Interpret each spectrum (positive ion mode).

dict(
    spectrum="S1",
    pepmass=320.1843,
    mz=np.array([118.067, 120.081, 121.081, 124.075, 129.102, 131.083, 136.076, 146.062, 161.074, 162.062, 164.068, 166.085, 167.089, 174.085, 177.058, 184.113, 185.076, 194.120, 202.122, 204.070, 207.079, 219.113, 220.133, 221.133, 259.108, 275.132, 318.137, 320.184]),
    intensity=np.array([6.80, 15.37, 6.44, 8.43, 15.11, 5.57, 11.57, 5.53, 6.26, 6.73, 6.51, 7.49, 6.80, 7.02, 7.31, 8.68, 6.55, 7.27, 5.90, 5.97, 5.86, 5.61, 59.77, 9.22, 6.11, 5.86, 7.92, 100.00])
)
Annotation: Ion C18H26NO4+, likely [M+H]+ of C18H25NO4; structure open. (p = 0.83). Retention 3.1 min.
Peaks:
- 320.184: precursor
- 221.133: C17H17+
- 220.133: C13H18NO2+
- 202.122: C13H16NO+
- 184.113: C13H14N+
- 166.085: C9H12NO2+
- 136.076: C8H10NO+
- 124.075: C7H10NO+
- 120.081: C8H10N+

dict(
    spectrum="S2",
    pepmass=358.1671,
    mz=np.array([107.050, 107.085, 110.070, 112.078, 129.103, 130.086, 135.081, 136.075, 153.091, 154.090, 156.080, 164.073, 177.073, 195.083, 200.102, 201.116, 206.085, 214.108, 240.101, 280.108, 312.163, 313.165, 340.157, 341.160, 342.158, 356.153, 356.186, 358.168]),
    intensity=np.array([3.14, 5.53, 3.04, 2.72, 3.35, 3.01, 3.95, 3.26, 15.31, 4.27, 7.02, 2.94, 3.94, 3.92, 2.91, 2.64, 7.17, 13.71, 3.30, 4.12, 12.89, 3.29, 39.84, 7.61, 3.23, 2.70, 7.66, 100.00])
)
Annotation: Neutral losses: H2O to 340.157, CH2O2 to 312.163. By mass alone: 156.080 C11H10N+, 135.081 C9H11O+, 129.103 C6H13N2O+, 107.085 C8H11+, 107.050 C7H7O+. Retention 3.1 min.

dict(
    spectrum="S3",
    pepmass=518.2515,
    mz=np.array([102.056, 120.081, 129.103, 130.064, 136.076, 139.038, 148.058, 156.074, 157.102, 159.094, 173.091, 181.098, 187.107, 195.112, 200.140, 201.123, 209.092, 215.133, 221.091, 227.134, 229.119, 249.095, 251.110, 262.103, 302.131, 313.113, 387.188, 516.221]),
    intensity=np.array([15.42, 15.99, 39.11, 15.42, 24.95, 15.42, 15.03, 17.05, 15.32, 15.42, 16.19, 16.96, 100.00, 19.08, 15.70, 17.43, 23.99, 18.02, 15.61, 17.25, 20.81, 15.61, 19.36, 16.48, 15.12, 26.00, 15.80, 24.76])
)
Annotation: By mass alone: 173.091 C7H13N2O3+, 136.076 C8H10NO+, 130.064 C9H8N+, 129.103 C6H13N2O+, 120.081 C8H10N+. Often a marker: 136.076 (tyrosine immonium), 130.064 (indole methylene), 120.081 (phenylalanine immonium); isomers are possible. Retention 3.1 min.

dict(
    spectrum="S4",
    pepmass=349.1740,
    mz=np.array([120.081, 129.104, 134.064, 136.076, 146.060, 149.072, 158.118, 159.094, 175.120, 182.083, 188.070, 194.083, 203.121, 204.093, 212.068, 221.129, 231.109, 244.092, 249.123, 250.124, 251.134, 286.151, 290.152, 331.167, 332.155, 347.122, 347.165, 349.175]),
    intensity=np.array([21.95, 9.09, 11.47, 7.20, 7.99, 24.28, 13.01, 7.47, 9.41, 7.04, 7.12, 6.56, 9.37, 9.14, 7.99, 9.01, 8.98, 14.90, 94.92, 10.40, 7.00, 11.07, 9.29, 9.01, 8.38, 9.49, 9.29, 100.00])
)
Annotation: Ion formula probably C18H25N2O5+. (p = 0.58). Retention 3.1 min.
Candidates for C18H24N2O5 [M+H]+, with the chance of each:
- CC(C)(C)OC(=O)N1CCN(CC(=O)O)C(=O)C1Cc1ccccc1 48%
- something else 52%
Peaks:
- 349.175: precursor
- 249.123: C13H17N2O3+
- 221.129: C12H17N2O2+
- 188.070: C11H10NO2+
- 158.118: C8H16NO2+
- 146.060: C9H8NO+
- 136.076: C8H10NO+
- 120.081: C8H10N+

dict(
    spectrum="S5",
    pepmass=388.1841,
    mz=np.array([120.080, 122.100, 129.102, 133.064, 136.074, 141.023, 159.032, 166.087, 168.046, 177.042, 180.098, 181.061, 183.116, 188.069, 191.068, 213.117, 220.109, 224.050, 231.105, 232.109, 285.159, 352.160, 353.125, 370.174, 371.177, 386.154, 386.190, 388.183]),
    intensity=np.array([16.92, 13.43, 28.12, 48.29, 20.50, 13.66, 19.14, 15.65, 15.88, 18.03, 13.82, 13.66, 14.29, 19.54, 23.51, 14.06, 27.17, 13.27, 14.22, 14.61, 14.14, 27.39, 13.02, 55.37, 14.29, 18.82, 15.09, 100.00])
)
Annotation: Neutral losses: H2O to 370.174. Retention 3.1 min.

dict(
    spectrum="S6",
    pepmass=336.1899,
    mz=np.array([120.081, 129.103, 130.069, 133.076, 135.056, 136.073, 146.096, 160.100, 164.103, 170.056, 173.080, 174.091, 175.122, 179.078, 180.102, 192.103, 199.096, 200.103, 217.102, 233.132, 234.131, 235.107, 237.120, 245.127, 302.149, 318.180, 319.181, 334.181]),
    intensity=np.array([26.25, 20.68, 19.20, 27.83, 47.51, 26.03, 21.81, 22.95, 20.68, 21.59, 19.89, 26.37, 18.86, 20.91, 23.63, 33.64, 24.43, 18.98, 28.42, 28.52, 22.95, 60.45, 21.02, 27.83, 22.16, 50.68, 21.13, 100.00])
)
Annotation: Neutral losses: H2O to 318.180, C3H9NO2 to 245.127. By mass alone: 146.096 C10H12N+, 133.076 C8H9N2+, 129.103 C6H13N2O+, 120.081 C8H10N+. Often a marker: 120.081 (phenylalanine immonium); isomers are possible. Retention 3.1 min.

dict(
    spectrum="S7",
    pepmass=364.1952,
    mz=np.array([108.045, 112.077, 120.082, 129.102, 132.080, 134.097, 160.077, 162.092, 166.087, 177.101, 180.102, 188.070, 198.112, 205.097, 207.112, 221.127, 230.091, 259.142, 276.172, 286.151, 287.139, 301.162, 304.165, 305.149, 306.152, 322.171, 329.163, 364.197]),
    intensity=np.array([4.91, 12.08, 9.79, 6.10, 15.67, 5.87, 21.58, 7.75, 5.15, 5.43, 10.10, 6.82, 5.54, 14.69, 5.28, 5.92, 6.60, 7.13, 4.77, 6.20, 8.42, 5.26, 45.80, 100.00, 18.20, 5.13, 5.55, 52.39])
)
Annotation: Reads as metal adduct ion. (p = 0.50). Retention 3.2 min.

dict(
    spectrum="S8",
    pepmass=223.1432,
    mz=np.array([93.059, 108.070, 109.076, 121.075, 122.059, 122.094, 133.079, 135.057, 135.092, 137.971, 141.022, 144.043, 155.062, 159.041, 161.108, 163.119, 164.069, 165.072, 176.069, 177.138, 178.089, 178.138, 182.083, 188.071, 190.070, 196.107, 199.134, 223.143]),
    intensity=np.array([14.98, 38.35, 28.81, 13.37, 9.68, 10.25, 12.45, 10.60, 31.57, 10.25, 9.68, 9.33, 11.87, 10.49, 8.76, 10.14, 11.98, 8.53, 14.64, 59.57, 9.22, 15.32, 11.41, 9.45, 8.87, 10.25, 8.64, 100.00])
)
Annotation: The ion is C12H19N2O2+. Retention 3.2 min.

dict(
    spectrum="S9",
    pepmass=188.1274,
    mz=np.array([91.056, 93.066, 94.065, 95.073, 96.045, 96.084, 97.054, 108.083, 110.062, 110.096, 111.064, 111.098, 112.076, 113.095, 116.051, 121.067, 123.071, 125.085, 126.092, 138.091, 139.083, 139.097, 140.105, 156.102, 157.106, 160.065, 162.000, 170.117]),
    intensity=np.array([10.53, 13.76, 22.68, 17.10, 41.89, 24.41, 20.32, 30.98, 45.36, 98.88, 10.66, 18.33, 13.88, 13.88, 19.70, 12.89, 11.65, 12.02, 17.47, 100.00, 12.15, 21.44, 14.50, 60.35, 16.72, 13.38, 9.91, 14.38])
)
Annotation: The ion is C9H18NO3+. This scan alone may not settle the call. Retention 3.2 min.

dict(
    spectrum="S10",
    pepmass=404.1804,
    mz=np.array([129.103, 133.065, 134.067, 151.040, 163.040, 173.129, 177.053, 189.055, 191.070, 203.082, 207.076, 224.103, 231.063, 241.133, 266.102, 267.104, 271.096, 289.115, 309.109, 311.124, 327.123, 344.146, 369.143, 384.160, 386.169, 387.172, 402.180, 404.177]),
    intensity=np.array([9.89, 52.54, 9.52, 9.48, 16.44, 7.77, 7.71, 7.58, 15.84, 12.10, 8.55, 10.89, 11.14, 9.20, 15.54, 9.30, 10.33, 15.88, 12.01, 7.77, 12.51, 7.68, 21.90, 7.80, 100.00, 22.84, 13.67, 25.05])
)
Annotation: Ion formula probably C20H26N3O6+. (p = 0.59). Retention 3.2 min.
Peaks:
- 404.177: precursor
- 386.169: C20H24N3O5+
- 369.143: C20H21N2O5+
- 327.123: C19H19O5+
- 311.124: C14H19N2O6+
- 309.109: C14H17N2O6+
- 271.096: C16H15O4+
- 266.102: C13H16NO5+
- 241.133: C15H17N2O+
- 231.063: C11H9N3O3+•
- 224.103: C10H14N3O3+
- 207.076: C10H11N2O3+
- 203.082: C11H11N2O2+
- 191.070: C11H11O3+
- 189.055: C11H9O3+
- 173.129: C8H17N2O2+
- 133.065: C9H9O+
- 129.103: C6H13N2O+

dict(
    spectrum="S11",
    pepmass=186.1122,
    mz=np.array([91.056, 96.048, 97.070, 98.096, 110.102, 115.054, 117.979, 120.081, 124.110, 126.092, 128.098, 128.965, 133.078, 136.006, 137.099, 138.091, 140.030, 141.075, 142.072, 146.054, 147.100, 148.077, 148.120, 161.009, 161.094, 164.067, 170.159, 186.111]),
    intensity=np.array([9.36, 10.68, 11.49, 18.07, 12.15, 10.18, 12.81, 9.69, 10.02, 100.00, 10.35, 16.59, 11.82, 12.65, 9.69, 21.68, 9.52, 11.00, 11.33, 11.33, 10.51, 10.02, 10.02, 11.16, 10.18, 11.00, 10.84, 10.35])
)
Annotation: The ion is C9H16NO3+. Some main peaks are unassigned, so the spectrum may be mixed. Retention 3.3 min.

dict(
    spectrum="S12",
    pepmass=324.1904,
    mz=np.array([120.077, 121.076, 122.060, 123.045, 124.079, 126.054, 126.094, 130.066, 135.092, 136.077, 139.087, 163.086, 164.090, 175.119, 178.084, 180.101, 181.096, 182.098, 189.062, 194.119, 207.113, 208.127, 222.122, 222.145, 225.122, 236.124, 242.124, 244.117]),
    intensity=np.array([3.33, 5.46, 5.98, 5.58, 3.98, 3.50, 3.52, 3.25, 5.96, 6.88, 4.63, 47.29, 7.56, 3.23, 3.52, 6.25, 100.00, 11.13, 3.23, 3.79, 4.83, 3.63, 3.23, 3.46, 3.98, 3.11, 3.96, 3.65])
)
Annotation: Ion C16H26N3O4+, likely [M+H]+ of C16H25N3O4; structure open. This scan alone may not settle the call. (p = 0.71). Retention 3.3 min.
Peaks:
- 207.113: C11H15N2O2+
- 181.096: C9H13N2O2+
- 180.101: C10H14NO2+
- 163.086: C9H11N2O+
- 139.087: C7H11N2O+
- 136.077: C8H10NO+
- 135.092: C8H11N2+
- 122.060: C7H8NO+
- 121.076: C7H9N2+

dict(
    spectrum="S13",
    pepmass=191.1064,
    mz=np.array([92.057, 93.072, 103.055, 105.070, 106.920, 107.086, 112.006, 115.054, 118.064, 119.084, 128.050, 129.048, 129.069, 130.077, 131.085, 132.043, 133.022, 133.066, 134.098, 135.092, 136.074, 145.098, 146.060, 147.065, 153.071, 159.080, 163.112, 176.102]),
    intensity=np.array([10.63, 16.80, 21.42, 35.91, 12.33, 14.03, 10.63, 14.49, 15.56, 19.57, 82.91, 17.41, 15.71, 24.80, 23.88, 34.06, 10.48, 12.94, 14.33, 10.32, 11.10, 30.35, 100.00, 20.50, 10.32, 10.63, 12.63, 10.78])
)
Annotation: Ion formula probably C12H15O2+. Some main peaks are unassigned, so the spectrum may be mixed. Retention 3.4 min.

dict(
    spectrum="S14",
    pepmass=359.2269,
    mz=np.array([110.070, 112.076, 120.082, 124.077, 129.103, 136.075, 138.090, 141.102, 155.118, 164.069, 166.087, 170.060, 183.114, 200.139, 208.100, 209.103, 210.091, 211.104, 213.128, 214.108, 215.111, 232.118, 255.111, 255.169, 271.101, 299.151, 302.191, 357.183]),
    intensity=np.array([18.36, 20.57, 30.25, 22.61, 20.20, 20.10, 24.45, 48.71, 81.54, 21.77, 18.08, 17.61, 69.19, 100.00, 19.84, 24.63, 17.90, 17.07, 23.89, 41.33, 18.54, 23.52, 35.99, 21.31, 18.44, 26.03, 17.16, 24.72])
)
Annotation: [M+H]+ of C16H30N4O5; a weak lead is Asn-Ile-Leu, CCC(C)C(NC(=O)C(N)CC(N)=O)C(=O)NC(CC(C)C)C(=O)O or something close to it. This scan alone may not settle the call. (p = 0.50). Retention 3.4 min.
Peaks:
- 232.118: C10H18NO5+
- 214.108: C10H16NO4+
- 211.104: C5H15N4O5+
- 200.139: C9H18N3O2+
- 183.114: C9H15N2O2+
- 170.060: C11H8NO+
- 166.087: C9H12NO2+
- 164.069: C7H8N4O+•
- 155.118: C8H15N2O+
- 141.102: C7H13N2O+
- 138.090: C8H12NO+
- 136.075: C8H10NO+
- 129.103: C6H13N2O+
- 120.082: C8H10N+
- 112.076: C6H10NO+

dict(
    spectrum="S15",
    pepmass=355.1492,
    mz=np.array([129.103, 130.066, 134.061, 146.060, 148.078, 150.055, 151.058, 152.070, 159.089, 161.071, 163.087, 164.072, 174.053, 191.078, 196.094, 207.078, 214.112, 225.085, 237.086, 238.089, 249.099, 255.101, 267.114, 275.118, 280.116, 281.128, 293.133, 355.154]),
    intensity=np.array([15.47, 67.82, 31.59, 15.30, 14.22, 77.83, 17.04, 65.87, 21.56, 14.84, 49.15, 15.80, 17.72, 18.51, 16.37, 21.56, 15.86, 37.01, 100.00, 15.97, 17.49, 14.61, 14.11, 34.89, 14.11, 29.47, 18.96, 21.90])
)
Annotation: Neutral losses: C8H13NO5 to 152.070. By mass alone: 130.066 C9H8N+. Often a marker: 130.066 (indole methylene); isomers are possible. Retention 3.4 min.

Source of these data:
Sample origin: Homo sapiens
Instrument: maXis
Method: aqueous extract, maXis
Material: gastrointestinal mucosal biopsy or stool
Project: Human dataset
Accession: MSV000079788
